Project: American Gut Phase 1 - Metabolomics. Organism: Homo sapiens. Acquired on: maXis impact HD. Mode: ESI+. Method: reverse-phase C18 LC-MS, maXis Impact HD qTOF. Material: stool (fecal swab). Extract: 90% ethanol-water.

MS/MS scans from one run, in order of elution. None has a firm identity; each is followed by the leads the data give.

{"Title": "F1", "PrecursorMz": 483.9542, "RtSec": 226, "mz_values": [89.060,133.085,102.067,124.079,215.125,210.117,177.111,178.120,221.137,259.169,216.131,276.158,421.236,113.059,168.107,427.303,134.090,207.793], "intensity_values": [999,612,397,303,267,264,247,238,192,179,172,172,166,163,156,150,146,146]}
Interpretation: By mass alone: 89.060 C4H9O2+. Often a marker: 89.060 (polyethylene glycol unit); isomers are possible.

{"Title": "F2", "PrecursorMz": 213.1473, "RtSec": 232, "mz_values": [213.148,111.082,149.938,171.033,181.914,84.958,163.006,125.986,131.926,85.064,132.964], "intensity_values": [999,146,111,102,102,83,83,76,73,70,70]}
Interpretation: Ion formula probably C12H21O3+. This scan alone may not settle the call.

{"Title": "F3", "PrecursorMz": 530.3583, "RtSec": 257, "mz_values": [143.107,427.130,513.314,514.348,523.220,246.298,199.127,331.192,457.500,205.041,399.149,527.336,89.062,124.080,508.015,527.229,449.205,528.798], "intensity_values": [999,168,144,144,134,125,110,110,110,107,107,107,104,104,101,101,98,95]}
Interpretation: By mass alone: 143.107 C8H15O2+.

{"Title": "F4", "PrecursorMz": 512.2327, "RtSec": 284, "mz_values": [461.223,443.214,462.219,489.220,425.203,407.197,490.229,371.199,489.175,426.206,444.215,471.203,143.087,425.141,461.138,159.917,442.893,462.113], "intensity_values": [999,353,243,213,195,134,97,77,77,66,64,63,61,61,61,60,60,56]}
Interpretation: No confident match or formula.
